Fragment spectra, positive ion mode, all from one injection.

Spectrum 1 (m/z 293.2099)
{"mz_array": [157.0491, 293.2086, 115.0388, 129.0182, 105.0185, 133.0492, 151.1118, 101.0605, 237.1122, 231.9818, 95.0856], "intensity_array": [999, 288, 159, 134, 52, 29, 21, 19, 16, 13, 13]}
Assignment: Composition C18H29O3+; not identified further. This scan alone may not settle the call. Much of the strong signal is not assigned to this ion. RT = 9.5 min

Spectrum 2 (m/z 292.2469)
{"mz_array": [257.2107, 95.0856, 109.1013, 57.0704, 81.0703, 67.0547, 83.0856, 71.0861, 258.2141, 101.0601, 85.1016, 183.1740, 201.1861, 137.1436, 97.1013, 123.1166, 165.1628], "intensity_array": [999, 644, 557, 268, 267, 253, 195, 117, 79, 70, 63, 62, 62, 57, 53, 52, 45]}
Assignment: Probably MG 12:0, C15H30O4, as [M+NH4]+. RT = 9.6 min.
Peak formulas, by exact mass: 57.0704 C4H9+ | 67.0547 C5H7+ | 71.0861 C5H11+ | 81.0703 C6H9+ | 83.0856 C6H11+ | 85.1016 C6H13+ | 95.0856 C7H11+ (loss of C8H23NO4) | 97.1013 C7H13+ (loss of C8H21NO4) | 101.0601 C5H9O2+ (loss of C10H25NO2) | 109.1013 C8H13+ (loss of C7H21NO4) | 123.1166 C9H15+ (loss of C6H19NO4) | 165.1628 C12H21+ (loss of C3H13NO4) | 183.1740 C12H23O+ (loss of C3H11NO3) | 257.2107 C15H29O3+ (loss of H2O + NH3)

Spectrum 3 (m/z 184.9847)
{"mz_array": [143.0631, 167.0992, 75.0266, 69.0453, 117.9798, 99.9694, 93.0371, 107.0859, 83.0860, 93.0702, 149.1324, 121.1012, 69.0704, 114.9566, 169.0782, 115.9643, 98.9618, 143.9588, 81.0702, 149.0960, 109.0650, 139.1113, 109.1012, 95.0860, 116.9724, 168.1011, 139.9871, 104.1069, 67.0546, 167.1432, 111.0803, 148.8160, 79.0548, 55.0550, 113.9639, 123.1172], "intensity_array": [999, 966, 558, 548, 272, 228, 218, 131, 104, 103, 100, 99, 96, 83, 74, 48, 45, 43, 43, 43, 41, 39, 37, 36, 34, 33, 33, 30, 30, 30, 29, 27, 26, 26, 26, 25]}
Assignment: No annotation. RT = 9.5 min

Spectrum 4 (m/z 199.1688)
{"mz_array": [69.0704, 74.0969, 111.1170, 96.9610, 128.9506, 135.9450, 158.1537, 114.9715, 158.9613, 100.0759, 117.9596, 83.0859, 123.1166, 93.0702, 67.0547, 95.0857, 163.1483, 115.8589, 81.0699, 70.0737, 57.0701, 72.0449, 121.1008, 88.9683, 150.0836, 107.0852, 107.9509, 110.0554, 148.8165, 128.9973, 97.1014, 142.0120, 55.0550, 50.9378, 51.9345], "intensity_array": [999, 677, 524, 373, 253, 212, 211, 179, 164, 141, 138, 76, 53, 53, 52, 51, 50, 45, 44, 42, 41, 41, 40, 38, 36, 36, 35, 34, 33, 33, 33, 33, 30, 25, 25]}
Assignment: Composition C12H23O2+; not identified further. This scan alone may not settle the call. Much of the strong signal is not assigned to this ion. RT = 9.4 min

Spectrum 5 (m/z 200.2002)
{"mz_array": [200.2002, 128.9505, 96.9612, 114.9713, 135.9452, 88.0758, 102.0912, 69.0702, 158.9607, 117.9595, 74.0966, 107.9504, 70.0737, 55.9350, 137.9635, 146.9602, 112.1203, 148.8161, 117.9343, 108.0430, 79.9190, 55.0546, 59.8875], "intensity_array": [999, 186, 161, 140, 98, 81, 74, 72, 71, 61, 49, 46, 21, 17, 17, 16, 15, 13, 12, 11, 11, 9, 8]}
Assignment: Likely formula C12H25NO ([M+H]+, ion C12H26NO+). RT = 9.5 min

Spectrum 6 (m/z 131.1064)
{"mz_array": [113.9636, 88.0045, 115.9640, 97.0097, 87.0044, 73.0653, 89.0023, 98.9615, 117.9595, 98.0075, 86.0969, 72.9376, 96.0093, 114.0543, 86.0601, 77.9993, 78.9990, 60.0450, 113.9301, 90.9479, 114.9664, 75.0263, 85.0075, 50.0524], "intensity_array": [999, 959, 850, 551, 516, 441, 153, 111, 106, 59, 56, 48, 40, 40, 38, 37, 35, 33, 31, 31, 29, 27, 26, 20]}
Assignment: Likely formula C7H14O2 ([M+H]+, ion C7H15O2+). Much of the strong signal is not assigned to this ion. RT = 9.6 min

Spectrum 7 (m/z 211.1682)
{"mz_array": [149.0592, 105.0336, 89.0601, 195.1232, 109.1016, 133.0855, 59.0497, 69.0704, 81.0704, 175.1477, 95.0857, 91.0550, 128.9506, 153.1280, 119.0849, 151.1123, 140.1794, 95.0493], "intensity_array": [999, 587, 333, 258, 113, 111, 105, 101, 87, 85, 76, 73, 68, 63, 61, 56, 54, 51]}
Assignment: Likely formula C13H22O2 ([M+H]+, ion C13H23O2+). Much of the strong signal is not assigned to this ion. RT = 9.4 min

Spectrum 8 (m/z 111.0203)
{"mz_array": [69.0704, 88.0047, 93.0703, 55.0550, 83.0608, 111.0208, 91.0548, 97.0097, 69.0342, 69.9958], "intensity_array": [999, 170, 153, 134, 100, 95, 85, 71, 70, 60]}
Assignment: Ion formula probably C4H8KO+. This ion alone may not settle the call. RT = 9.7 min

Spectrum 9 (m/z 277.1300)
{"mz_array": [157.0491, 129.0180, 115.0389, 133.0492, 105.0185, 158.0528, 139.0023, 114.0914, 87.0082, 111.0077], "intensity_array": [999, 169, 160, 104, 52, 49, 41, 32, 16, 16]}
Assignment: Fragments with one fitting formula: 115.0389 C5H7O3+, 105.0185 C3H5O4+. RT = 9.4 min

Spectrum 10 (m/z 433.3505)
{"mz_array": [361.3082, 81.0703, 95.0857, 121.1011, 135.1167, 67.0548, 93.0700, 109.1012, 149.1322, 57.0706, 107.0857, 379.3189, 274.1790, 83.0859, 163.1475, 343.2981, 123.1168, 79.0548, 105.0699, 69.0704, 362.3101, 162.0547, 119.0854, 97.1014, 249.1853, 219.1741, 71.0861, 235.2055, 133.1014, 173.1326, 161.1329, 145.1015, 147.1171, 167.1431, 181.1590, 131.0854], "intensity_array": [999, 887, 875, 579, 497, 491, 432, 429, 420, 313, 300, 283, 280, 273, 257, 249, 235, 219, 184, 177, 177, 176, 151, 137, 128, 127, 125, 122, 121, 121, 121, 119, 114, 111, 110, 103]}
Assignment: Likely formula C24H48O6 ([M+H]+, ion C24H49O6+). RT = 9.7 min.
Possible structures for C24H48O6 [M+H]+ (probability): CCCCCCCC(O)C(O)CCC(O)C(O)CCCCCCCCCCC(=O)O (in silico): 6% | Tetrasclerol F, CCCCCCCCCC(O)C(O)CCC(O)C(O)CCCCCCCCC(=O)O: 4% | other: 90%
Peak formulas, by exact mass: 57.0706 C4H9+ | 67.0548 C5H7+ | 69.0704 C5H9+ | 71.0861 C5H11+ | 79.0548 C6H7+ | 81.0703 C6H9+ | 83.0859 C6H11+ | 93.0700 C7H9+ | 95.0857 C7H11+ | 97.1014 C7H13+ | 105.0699 C8H9+ | 107.0857 C8H11+ | 109.1012 C8H13+ | 119.0854 C9H11+ | 121.1011 C9H13+ | 123.1168 C9H15+ | 131.0854 C10H11+ | 133.1014 C10H13+ | 135.1167 C10H15+ | 145.1015 C11H13+ | 147.1171 C11H15+ | 149.1322 C11H17+ | 161.1329 C12H17+ | 163.1475 C12H19+ | 167.1431 C11H19O+ | 173.1326 C13H17+ | 181.1590 C12H21O+ | 219.1741 C15H23O+ | 235.2055 C16H27O+ (loss of C8H22O5) | 343.2981 C24H39O+ (loss of H10O5) | 361.3082 C24H41O2+ (loss of H8O4) | 379.3189 C24H43O3+ (loss of 3 H2O)

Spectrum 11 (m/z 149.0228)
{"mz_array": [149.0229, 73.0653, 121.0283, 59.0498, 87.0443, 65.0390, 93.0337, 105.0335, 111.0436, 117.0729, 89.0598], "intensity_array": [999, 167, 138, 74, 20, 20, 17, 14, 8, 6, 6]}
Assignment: Composition C8H5O3+; not identified further. RT = 9.6 min

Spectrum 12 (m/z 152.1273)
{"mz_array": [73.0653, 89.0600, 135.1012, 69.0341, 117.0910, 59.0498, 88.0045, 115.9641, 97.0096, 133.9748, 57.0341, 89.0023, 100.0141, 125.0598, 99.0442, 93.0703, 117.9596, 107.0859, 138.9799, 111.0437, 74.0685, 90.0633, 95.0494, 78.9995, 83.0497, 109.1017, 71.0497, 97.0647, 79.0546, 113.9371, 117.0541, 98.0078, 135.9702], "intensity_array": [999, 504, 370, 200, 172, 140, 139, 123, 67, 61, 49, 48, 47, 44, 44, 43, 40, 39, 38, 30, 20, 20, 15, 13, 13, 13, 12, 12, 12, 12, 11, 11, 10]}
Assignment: Likely 2-(2-Ethoxyethoxy)ethanol, CCOCCOCCO (C6H14O3, [M+NH4]+). RT = 9.6 min.
Possible structures for C6H14O3 [M+NH4]+ (probability): 2-(2-Ethoxyethoxy)ethanol, CCOCCOCCO: 77% | other: 23%
Peak formulas, by exact mass: 57.0341 C3H5O+ (loss of C3H13NO2) | 59.0498 C3H7O+ (loss of C3H11NO2) | 69.0341 C4H5O+ (loss of C2H13NO2) | 73.0653 C4H9O+ (loss of C2H9NO2) | 89.0600 C4H9O2+ (loss of C2H9NO) | 117.0910 C6H13O2+ (loss of H2O + NH3) | 135.1012 C6H15O3+ (loss of NH3)

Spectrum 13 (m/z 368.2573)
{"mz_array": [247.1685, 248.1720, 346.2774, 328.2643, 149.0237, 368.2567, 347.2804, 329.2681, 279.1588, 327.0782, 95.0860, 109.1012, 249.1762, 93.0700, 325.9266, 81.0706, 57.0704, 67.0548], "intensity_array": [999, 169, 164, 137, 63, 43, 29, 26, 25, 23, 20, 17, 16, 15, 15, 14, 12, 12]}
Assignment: Ion formula probably C24H34NO2+. RT = 9.4 min.
Possible structures for C24H33NO2 [M+H]+ (probability): COc1ccc(C2(CCNC(C)c3ccccc3)CCOC(C)(C)C2)cc1: 13% | COc1ccccc1C1(CCNC(C)c2ccccc2)CCOC(C)(C)C1: 11% | 4-hydroxy-3-(2-methyloctan-2-yl)-N-(2-phenylethyl)benzamide, CCCCCCC(C)(C)c1cc(C(=O)NCCc2ccccc2)ccc1O: 5% | other: 71%
Peak formulas, by exact mass: 247.1685 C16H23O2+ (loss of C8H11N) | 368.2567 precursor

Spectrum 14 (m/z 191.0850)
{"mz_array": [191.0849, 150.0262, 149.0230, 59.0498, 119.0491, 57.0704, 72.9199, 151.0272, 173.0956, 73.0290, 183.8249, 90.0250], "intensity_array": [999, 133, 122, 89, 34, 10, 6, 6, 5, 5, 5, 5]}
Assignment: Fragments with one fitting formula: 59.0498 C3H7O+, 57.0704 C4H9+. RT = 9.7 min

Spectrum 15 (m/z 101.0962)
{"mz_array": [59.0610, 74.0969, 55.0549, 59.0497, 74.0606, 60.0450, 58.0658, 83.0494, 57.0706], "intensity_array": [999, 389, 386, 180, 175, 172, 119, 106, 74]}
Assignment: Likely formula C6H12O ([M+H]+, ion C6H13O+). Much of the strong signal is not assigned to this ion. RT = 9.6 min

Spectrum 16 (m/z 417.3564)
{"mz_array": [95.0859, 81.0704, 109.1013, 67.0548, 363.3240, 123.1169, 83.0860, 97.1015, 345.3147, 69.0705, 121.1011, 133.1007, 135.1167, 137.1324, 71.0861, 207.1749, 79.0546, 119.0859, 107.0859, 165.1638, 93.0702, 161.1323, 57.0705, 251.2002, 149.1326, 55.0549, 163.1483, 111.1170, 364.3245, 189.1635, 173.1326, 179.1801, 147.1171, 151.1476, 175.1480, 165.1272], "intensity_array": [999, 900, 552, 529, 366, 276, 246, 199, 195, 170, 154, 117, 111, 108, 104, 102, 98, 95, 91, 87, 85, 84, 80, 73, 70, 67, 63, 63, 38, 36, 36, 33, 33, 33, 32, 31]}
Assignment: Likely formula C24H48O5 ([M+H]+, ion C24H49O5+). RT = 9.7 min.
Peak formulas, by exact mass: 55.0549 C4H7+ | 57.0705 C4H9+ | 67.0548 C5H7+ | 69.0705 C5H9+ | 71.0861 C5H11+ | 79.0546 C6H7+ | 81.0704 C6H9+ | 83.0860 C6H11+ | 93.0702 C7H9+ | 95.0859 C7H11+ | 97.1015 C7H13+ | 107.0859 C8H11+ | 109.1013 C8H13+ | 111.1170 C8H15+ | 119.0859 C9H11+ | 121.1011 C9H13+ | 123.1169 C9H15+ | 133.1007 C10H13+ | 135.1167 C10H15+ | 137.1324 C10H17+ | 149.1326 C11H17+ | 161.1323 C12H17+ | 163.1483 C12H19+ | 165.1638 C12H21+ | 207.1749 C14H23O+ | 345.3147 C24H41O+ (loss of H8O4) | 363.3240 C24H43O2+ (loss of 3 H2O)

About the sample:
Organisms in the study include: Bacteria, Fungi
Instrument: Q Exactive Plus
Study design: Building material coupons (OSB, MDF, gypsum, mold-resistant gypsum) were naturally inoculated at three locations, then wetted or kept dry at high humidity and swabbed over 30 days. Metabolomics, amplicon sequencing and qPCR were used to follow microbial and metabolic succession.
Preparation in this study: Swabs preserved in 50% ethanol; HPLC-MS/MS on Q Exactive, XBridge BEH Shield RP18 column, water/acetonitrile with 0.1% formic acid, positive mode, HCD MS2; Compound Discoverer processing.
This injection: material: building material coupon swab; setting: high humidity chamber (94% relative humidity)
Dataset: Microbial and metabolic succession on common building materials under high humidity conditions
